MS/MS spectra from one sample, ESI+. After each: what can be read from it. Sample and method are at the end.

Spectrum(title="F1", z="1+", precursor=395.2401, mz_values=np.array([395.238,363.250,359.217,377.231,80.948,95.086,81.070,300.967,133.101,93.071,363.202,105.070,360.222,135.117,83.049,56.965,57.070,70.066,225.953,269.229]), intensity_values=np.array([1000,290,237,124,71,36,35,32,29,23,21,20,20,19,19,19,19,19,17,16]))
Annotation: Losses from the precursor: H2O to 377.231. Low-mass fragments fit 135.117 C10H15+, 133.101 C10H13+, 105.070 C8H9+, 95.086 C7H11+, 93.071 C7H9+, 83.049 C5H7O+, 81.070 C6H9+, 70.066 C4H8N+, 57.070 C4H9+. Formula candidates: C17H35N2O8+ (75% of fragment height). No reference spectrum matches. The spectrum may be mixed. Observed at 411 s. CE 40.

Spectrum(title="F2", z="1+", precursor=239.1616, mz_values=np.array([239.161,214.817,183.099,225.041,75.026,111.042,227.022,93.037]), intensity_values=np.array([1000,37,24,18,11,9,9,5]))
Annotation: Likely siloxane background ion. A better scan would help confirm this. Estimated probability 0.93. Observed at 411 s. CE 40.

Spectrum(title="F3", z="1+", precursor=381.3106, mz_values=np.array([363.300,381.308,72.081,346.274,363.251,69.071,163.076,151.075,292.227,364.302,367.136,300.946,135.081,81.070,339.149,83.086,275.201,55.055,349.170,93.070,149.096,247.206,119.086,107.086]), intensity_values=np.array([1000,600,292,246,184,184,142,140,115,100,98,84,78,71,70,70,69,58,55,44,44,42,42,40]), label=["C22H39N2O2+ loss of H2O","C22H41N2O3+ precursor","C4H10N+","C22H36NO2+ loss of H2O + NH3","","C5H9+","C10H11O2+","C9H11O2+","C18H30NO2+ loss of C4H11NO","","","","C9H11O+","C6H9+","","C6H11+","","C4H7+","","C7H9+","C10H13O+","C17H27O+","C9H11+","C8H11+"])
Annotation: Tentative composition C22H41N2O3+. Estimated probability 0.56. The spectrum may be mixed. Observed at 411 s. CE 40.

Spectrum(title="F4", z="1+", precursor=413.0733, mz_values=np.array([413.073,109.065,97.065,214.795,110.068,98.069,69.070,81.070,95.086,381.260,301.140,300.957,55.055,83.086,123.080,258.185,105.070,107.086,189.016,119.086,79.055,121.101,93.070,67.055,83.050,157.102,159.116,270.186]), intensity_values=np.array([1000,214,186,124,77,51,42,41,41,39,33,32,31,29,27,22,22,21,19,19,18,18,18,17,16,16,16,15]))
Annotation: Low-mass fragments fit 157.102 C12H13+, 121.101 C9H13+, 119.086 C9H11+, 109.065 C7H9O+, 107.086 C8H11+, 105.070 C8H9+, 97.065 C6H9O+, 95.086 C7H11+, 93.070 C7H9+, 83.086 C6H11+, 83.050 C5H7O+, 81.070 C6H9+, 79.055 C6H7+, 69.070 C5H9+, 67.055 C5H7+, 55.055 C4H7+. No confident formula. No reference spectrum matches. The spectrum may be mixed. Observed at 412 s. CE 40.

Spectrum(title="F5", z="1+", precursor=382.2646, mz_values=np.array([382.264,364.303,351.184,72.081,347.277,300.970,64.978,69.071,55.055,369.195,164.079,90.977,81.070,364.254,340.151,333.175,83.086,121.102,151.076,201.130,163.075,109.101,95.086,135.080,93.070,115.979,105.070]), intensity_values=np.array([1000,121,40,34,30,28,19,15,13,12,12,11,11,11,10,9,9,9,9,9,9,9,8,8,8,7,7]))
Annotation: Tentative composition C20H38NaO5+. What was isolated is the M+1 isotope of that ion. Observed at 412 s. CE 40.

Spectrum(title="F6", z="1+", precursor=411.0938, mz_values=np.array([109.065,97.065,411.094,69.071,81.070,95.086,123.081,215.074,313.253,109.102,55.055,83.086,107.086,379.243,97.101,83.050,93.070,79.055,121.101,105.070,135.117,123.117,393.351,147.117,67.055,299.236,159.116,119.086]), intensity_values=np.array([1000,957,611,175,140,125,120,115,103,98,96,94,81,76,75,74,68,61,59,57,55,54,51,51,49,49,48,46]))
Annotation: Low-mass fragments fit 147.117 C11H15+, 135.117 C10H15+, 123.117 C9H15+, 121.101 C9H13+, 109.102 C8H13+, 109.065 C7H9O+, 107.086 C8H11+, 105.070 C8H9+, 97.101 C7H13+, 97.065 C6H9O+, 95.086 C7H11+, 93.070 C7H9+, 83.086 C6H11+, 83.050 C5H7O+, 81.070 C6H9+, 79.055 C6H7+, 69.071 C5H9+, 55.055 C4H7+. Formula candidates: C18H19O11+ (87% of fragment height); C19H15N4O7+ (92% of fragment height). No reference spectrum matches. The spectrum may be mixed. Observed at 412 s. CE 40.

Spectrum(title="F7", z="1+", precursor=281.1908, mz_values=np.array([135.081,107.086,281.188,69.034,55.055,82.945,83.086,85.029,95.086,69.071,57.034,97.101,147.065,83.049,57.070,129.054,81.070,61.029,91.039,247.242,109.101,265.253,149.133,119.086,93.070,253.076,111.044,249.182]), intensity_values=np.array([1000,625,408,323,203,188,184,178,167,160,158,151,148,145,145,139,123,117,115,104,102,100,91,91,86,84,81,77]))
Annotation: Low-mass fragments fit 149.133 C11H17+, 119.086 C9H11+, 109.101 C8H13+, 107.086 C8H11+, 97.101 C7H13+, 95.086 C7H11+, 93.070 C7H9+, 91.039 C3H7O3+, 83.086 C6H11+, 83.049 C5H7O+, 81.070 C6H9+, 69.071 C5H9+, 69.034 C4H5O+, 61.029 C2H5O2+, 57.070 C4H9+, 57.034 C3H5O+, 55.055 C4H7+. Formula candidates: C20H25O+ (71% of fragment height). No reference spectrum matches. The spectrum may be mixed. Observed at 412 s. CE 40.

Spectrum(title="F8", z="1+", precursor=261.1597, mz_values=np.array([261.160,98.097,215.092,114.092,93.071,121.101,135.117,81.070,107.086,95.086,62.983,79.055,67.055,105.070,243.211,109.102]), intensity_values=np.array([1000,509,95,63,45,36,32,30,29,27,24,24,22,22,22,21]), label=["C15H21N2O2+ precursor","C6H12N+","","C6H12NO+","C7H9+","C9H13+","C10H15+","C6H9+","C8H11+","C7H11+","","C6H7+","C5H7+","C8H9+","","C8H13+"])
Annotation: Likely formula C15H20N2O2 ([M+H]+, ion C15H21N2O2+). Estimated probability 0.76. The spectrum may be mixed. Observed at 412 s. CE 40.

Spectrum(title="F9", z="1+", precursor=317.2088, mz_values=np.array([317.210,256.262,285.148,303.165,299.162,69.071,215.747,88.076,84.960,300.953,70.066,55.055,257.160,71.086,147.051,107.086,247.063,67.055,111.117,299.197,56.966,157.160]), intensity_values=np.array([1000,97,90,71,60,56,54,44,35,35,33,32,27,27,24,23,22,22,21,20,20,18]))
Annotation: Low-mass fragments fit 111.117 C8H15+, 107.086 C8H11+, 88.076 C4H10NO+, 71.086 C5H11+, 70.066 C4H8N+, 69.071 C5H9+, 67.055 C5H7+, 55.055 C4H7+. Often a marker: 70.066 (proline immonium); isomers are possible. No confident formula. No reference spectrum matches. Observed at 412 s. CE 40.

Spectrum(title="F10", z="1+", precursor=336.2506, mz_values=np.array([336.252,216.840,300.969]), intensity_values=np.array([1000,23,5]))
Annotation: Tentative composition C18H35NNaO3+. A better scan would help confirm this. Observed at 413 s. CE 40.

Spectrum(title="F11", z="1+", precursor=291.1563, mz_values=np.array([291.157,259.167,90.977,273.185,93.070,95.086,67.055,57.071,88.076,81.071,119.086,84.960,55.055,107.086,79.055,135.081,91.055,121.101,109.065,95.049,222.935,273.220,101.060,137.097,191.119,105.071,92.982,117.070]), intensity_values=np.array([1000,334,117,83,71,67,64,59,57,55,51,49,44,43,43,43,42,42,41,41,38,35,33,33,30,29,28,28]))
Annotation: Likely formula C15H24O4 ([M+Na]+, ion C15H24NaO4+). The spectrum may be mixed. Observed at 413 s. CE 40.

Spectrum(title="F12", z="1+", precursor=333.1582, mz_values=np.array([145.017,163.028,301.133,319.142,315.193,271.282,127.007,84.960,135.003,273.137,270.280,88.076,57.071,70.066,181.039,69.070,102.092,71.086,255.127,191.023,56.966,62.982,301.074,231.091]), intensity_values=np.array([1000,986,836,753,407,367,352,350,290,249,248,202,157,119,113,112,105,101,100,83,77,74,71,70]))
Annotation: Losses from the precursor: CH4O to 301.133. Low-mass fragments fit 102.092 C5H12NO+, 88.076 C4H10NO+, 71.086 C5H11+, 70.066 C4H8N+, 69.070 C5H9+, 57.071 C4H9+. No confident formula. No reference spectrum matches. The spectrum may be mixed. Observed at 413 s. CE 40.

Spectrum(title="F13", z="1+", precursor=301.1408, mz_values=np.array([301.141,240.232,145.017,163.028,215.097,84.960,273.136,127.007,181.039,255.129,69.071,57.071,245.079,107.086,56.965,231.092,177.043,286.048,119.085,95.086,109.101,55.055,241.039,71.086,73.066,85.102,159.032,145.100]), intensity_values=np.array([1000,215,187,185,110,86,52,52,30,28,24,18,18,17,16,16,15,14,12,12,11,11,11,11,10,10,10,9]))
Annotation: Tentative composition C16H22NaO4+. A better scan would help confirm this. The spectrum may be mixed. Observed at 413 s. CE 40.

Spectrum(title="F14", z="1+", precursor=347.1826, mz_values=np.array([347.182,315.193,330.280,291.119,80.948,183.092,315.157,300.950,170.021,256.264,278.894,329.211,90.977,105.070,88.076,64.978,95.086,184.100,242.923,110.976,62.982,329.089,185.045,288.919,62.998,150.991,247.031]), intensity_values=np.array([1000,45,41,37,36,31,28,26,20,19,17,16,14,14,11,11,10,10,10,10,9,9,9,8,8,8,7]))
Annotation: Tentative composition C18H28NaO5+. May be an in-source fragment. The spectrum may be mixed. Observed at 413 s. CE 40.

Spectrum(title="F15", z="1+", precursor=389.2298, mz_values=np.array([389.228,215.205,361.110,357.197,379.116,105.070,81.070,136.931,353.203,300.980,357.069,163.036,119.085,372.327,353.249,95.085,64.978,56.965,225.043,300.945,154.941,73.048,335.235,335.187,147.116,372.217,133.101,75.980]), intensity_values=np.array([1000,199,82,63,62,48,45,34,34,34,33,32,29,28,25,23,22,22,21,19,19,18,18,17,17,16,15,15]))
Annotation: Low-mass fragments fit 147.116 C11H15+, 133.101 C10H13+, 119.085 C9H11+, 105.070 C8H9+, 95.085 C7H11+, 81.070 C6H9+. No confident formula. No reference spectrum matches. Observed at 413 s. CE 40.

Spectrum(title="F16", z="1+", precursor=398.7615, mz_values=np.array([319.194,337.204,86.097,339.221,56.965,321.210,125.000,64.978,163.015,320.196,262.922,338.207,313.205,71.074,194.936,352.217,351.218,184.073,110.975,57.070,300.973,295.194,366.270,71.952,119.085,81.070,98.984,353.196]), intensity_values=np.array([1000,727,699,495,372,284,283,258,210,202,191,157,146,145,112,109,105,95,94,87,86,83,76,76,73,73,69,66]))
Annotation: Low-mass fragments fit 119.085 C9H11+, 86.097 C5H12N+, 81.070 C6H9+, 57.070 C4H9+. No confident formula. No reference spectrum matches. The spectrum may be mixed. Observed at 414 s. CE 40.

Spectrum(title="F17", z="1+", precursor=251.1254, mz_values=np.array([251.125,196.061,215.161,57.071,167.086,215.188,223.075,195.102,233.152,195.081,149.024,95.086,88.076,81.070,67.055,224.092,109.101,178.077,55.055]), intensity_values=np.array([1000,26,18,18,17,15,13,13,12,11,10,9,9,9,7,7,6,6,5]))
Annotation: Composition C12H20NaO4+; not identified further. This ion alone may not settle the call. Observed at 414 s. CE 40.

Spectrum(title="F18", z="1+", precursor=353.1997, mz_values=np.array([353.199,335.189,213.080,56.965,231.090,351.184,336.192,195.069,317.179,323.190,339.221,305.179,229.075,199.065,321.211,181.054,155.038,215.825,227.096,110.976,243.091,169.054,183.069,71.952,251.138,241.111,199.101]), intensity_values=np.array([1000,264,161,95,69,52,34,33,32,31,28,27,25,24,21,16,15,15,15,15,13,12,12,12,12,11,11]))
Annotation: Probably not a sample metabolite as such: calcium adduct ion, CaC18H33O4+. Estimated probability 0.55. Observed at 414 s. CE 40.

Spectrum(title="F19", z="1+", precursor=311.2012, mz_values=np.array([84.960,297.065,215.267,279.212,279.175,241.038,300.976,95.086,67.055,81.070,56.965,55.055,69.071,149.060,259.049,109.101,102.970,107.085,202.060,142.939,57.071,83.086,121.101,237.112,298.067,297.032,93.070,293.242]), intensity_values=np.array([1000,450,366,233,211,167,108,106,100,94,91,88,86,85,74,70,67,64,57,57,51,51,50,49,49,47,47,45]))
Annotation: Low-mass fragments fit 121.101 C9H13+, 109.101 C8H13+, 107.085 C8H11+, 95.086 C7H11+, 83.086 C6H11+, 81.070 C6H9+, 69.071 C5H9+, 67.055 C5H7+, 57.071 C4H9+, 55.055 C4H7+. No confident formula. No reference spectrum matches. The spectrum may be mixed. Observed at 414 s. CE 40.

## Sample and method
Sample origin: Triticum aestivum
Mass spectrometer: Thermo Q Exactive HF-X Orbitrap
Material: grain
Extract: 80% methanol
Method: positive polarity, C18
Strain: Zhengmai 7698
Run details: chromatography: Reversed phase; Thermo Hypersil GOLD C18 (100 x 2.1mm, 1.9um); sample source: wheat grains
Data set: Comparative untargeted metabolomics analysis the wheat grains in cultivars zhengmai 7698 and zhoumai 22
